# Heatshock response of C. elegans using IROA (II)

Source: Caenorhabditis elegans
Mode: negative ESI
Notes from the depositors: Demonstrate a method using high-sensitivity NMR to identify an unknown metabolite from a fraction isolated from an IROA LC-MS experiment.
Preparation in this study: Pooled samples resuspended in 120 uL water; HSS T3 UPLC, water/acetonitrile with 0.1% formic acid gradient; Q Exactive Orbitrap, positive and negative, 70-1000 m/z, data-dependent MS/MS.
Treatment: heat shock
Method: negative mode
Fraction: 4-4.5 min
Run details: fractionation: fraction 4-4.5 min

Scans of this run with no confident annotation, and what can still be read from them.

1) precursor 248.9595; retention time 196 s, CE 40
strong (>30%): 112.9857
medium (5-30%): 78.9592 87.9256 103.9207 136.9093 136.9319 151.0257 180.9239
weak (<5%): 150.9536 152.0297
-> Reads as inorganic or metal-containing ion. Confidence 0.80.

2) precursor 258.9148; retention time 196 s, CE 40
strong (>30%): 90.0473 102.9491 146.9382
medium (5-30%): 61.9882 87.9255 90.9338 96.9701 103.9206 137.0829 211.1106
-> Reads as inorganic or metal-containing ion. Confidence 0.80.

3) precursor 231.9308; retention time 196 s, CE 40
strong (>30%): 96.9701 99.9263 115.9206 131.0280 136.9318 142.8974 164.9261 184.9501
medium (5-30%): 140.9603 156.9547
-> Reads as inorganic or metal-containing ion. Confidence 0.80.

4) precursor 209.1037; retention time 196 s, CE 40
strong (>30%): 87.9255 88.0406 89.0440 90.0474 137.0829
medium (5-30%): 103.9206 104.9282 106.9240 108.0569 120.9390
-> Unknown.

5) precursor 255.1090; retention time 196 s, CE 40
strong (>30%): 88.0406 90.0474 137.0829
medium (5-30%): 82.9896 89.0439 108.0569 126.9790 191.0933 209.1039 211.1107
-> Losses from the precursor: CH2O2 to 209.1039, CH2O2 + H2O to 191.0933.

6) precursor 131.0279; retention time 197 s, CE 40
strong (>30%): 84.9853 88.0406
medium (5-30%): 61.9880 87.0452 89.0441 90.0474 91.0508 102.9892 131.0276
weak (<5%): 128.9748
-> Losses from the precursor: C2H6O to 84.9853. The spectrum may be mixed.

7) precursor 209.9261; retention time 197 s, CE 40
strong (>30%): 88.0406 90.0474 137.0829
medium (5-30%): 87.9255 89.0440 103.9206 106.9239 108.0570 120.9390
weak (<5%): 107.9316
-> Reads as inorganic or metal-containing ion. This scan alone may not settle the call. Confidence 0.78. The spectrum may be mixed.

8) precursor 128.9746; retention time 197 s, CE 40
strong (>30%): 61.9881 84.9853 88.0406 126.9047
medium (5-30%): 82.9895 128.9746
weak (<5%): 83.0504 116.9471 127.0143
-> Losses from the precursor: CO2 to 84.9853.
